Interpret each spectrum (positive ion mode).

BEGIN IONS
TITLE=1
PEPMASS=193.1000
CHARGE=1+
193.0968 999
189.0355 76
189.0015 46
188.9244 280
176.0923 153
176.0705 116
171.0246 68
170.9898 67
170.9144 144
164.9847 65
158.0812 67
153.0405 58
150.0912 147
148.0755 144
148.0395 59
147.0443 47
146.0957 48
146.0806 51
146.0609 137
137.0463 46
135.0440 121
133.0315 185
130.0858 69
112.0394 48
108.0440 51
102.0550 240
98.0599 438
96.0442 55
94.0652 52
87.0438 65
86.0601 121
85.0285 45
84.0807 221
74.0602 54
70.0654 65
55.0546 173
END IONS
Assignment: Small ions: 130.0858 C6H12NO2+, 102.0550 C4H8NO2+, 87.0438 C4H7O2+, 86.0601 C4H8NO+, 84.0807 C5H10N+, 74.0602 C3H8NO+, 70.0654 C4H8N+, 55.0546 C4H7+. Commonly read as 84.0807 (lysine or pipecolate immonium), though other structures fit. RT 0.3 min.

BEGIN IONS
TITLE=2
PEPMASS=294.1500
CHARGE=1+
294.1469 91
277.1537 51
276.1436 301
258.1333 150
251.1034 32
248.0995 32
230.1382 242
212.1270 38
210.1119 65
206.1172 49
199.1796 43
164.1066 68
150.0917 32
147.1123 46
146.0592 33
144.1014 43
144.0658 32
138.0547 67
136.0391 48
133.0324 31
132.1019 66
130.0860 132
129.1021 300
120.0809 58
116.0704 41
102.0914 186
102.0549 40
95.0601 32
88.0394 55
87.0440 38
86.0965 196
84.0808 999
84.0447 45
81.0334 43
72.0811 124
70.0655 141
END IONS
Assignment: Small ions: 164.1066 C10H14NO+, 138.0547 C7H8NO2+, 132.1019 C6H14NO2+, 130.0860 C6H12NO2+, 129.1021 C6H13N2O+, 120.0809 C8H10N+, 102.0914 C5H12NO+, 88.0394 C3H6NO2+, 86.0965 C5H12N+, 84.0808 C5H10N+, 72.0811 C4H10N+, 70.0655 C4H8N+. Commonly read as 86.0965 (leucine or isoleucine immonium), 84.0808 (lysine or pipecolate immonium), though other structures fit. RT 0.5 min.

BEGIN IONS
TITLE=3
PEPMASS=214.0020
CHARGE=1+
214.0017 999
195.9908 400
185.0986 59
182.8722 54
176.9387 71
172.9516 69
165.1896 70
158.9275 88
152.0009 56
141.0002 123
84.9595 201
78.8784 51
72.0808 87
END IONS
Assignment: Neutral losses: H2O to 195.9908, C5H7NO3 to 84.9595. RT 1.1 min.

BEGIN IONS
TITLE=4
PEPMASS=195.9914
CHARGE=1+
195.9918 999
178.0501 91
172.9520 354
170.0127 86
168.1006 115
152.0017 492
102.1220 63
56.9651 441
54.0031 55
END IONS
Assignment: Reads as calcium adduct ion (CaC3H9N2O3Cl+). Estimated probability 0.60. RT 1.1 min.

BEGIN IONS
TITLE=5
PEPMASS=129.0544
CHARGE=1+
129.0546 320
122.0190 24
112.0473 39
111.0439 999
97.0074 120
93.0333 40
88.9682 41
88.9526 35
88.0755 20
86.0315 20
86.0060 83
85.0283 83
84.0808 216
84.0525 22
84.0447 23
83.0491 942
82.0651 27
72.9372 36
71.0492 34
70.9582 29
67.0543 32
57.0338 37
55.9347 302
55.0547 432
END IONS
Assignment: Neutral losses: H2O to 111.0439, CH2O2 to 83.0491, C2H2O3 to 55.0547. Small ions: 111.0439 C6H7O2+, 85.0283 C4H5O2+, 83.0491 C5H7O+, 55.0547 C4H7+. RT 4.0 min.

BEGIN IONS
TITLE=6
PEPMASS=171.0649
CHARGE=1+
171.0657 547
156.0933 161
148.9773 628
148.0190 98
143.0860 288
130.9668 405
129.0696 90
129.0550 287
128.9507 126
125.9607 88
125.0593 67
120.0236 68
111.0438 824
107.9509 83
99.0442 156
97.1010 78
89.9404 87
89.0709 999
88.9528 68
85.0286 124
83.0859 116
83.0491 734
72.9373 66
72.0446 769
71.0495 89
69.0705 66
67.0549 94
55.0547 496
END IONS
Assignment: C8H11O4+; most likely C8H10O4 as [M+H]+. No structure assigned. RT 4.0 min.

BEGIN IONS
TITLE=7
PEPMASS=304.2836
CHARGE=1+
304.2848 999 C17H38NO3+ (precursor)
122.0810 710 C4H12NO3+
100.9217 49
88.8758 44
85.1013 63 C6H13+
74.0601 390 C3H8NO+
71.0857 251 C5H11+
65.9677 51
58.0656 266 C3H8N+
57.0703 301 C4H9+
56.0498 243 C3H6N+
END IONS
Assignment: Tentatively N,N-bis(2-hydroxyethyl)tridecan-1-amine oxide, CCCCCCCCCCCCC[N+]([O-])(CCO)CCO or a related isomer (C17H37NO3, [M+H]+). Estimated probability 0.50. RT 5.3 min.
Ranked candidates for C17H37NO3 [M+H]+: N,N-bis(2-hydroxyethyl)tridecan-1-amine oxide, CCCCCCCCCCCCC[N+]([O-])(CCO)CCO, p=0.50; CCCCCCCCCCCC(C)[N+]([O-])(CCO)CCO (in silico), p=0.03; other, p=0.47

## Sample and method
Species: Mus musculus
Acquired on: Q Exactive
Preparation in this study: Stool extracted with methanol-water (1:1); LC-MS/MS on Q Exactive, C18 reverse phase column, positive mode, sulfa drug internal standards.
Sample metadata: treatment: BBS (control); latitude and longitude as deposited: 42.06 N, 87.67 W; extract: methanol-water (1:1); strain: C57BL/6N; time: pre sleep deprivation; sleep: ad libitum; method: C18 reverse phase, positive mode, Q Exactive; material: stool
Data set: ONR Primary - Stool
Keywords: sleep, GNPS, ONR, Stool, Metabolomics
